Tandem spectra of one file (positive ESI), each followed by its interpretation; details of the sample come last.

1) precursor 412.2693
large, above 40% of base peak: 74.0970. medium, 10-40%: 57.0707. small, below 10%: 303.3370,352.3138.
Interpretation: Tentative composition C22H38NO6+. (p = 0.55). RT 422 s.
Peak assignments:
- 57.0707: C4H9+
- 74.0970: C4H12N+

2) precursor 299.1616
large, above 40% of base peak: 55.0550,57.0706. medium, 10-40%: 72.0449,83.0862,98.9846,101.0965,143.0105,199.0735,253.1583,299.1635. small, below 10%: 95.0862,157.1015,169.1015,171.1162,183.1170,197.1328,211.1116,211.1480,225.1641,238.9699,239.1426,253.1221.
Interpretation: [M+H]+ of C12H27O6P; best candidate, uncertain: Bis(2-butoxyethyl) hydrogen phosphate, CCCCOCCOP(=O)(O)OCCOCCCC. (p = 0.59). RT 423 s.
Peak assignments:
- 55.0550: C4H7+
- 57.0706: C4H9+
- 83.0862: C6H11+
- 95.0862: C7H11+
- 98.9846: H4O4P+
- 101.0965: C6H13O+
- 143.0105: C2H8O5P+
- 157.1015: C12H13+
- 199.0735: C6H16O5P+
- 299.1635: C12H28O6P+ (precursor)
Possible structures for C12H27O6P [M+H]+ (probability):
- Bis(2-butoxyethyl) hydrogen phosphate, CCCCOCCOP(=O)(O)OCCOCCCC 0.59
- bis[2-(2-methylpropoxy)ethyl] hydrogen phosphate, CC(C)COCCOP(=O)(O)OCCOCC(C)C 0.04
- other 0.37

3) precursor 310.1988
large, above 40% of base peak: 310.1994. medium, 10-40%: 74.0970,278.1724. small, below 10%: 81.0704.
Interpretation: Tentative composition C15H29NNaO4+. This scan alone may not settle the call. (p = 0.85). RT 442 s.
Peak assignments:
- 74.0970: C4H12N+
- 81.0704: C6H9+
- 310.1994: C15H29NNaO4+ (precursor)

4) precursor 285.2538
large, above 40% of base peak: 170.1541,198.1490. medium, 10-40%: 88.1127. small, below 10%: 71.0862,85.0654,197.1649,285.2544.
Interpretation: [M+H]+ of C16H32N2O2; best candidate, uncertain: N,N'-dipentylhexanediamide, CCCCCNC(=O)CCCCC(=O)NCCCCC. (p = 0.59). RT 450 s.
Peak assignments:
- 71.0862: C5H11+
- 85.0654: C5H9O+
- 88.1127: C5H14N+
- 170.1541: C10H20NO+
- 197.1649: C11H21N2O+ (loss of C5H12O)
- 198.1490: C11H20NO2+ (loss of C5H13N)
- 285.2544: C16H33N2O2+ (precursor)
Possible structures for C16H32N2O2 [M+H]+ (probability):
- N,N'-dipentylhexanediamide, CCCCCNC(=O)CCCCC(=O)NCCCCC 0.59
- N,N'-bis(3-methylbutyl)hexanediamide, CC(C)CCNC(=O)CCCCC(=O)NCCC(C)C 0.06
- other 0.35

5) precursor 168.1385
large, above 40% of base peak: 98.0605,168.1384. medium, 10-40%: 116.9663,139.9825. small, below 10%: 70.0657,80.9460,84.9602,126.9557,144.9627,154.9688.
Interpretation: Ion formula C10H18NO+; adduct and structure open. RT 451 s.

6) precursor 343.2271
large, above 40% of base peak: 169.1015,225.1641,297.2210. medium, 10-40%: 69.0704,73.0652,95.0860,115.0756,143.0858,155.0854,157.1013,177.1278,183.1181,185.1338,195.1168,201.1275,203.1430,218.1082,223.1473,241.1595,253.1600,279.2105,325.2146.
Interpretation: Ion formula C22H31O3+; adduct and structure open. (p = 1.00). RT 452 s.
Peak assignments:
- 69.0704: C5H9+
- 73.0652: C4H9O+
- 95.0860: C7H11+
- 115.0756: C6H11O2+
- 143.0858: C11H11+
- 155.0854: C12H11+
- 157.1013: C12H13+
- 169.1015: C13H13+
- 177.1278: C12H17O+
- 183.1181: C14H15+
- 185.1338: C14H17+
- 195.1168: C15H15+
- 201.1275: C14H17O+
- 203.1430: C14H19O+
- 225.1641: C17H21+
- 241.1595: C17H21O+
- 253.1600: C18H21O+ (loss of C4H10O2)

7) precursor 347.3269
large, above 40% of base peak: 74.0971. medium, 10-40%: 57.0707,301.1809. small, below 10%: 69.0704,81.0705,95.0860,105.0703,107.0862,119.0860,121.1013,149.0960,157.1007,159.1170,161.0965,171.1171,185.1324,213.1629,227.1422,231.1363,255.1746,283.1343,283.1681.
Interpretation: Low-mass fragments fit 121.1013 C9H13+, 119.0860 C9H11+, 105.0703 C8H9+, 95.0860 C7H11+, 74.0971 C4H12N+. Tentative formulas, best first: C19H43N2O3+, score 0.35. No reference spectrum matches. RT 454 s.

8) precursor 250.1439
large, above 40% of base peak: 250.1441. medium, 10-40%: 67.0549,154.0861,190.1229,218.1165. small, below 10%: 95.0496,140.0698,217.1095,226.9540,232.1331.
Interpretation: Ion formula C14H20NO3+; adduct and structure open. (p = 1.00). RT 469 s.
Peak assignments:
- 67.0549: C5H7+
- 95.0496: C6H7O+
- 154.0861: C8H12NO2+ (loss of C6H8O)
- 190.1229: C12H16NO+ (loss of C2H4O2)
- 232.1331: C14H18NO2+ (loss of H2O)
- 250.1441: C14H20NO3+ (precursor)

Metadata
Source given for the study: environmental samples
Acquired on: Q Exactive HF
Preparation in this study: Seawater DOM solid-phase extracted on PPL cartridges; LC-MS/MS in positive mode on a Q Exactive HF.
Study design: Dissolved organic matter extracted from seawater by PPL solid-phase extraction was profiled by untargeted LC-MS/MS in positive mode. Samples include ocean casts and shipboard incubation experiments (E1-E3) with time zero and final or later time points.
Run details: setting: incubation experiment E2; method: LC-MS/MS positive mode, Q Exactive HF; material: seawater dissolved organic matter; extract: PPL solid-phase extraction
Dataset: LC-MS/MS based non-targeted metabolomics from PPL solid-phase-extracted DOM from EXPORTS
Keywords: DOM, LC-MS/MS
Repository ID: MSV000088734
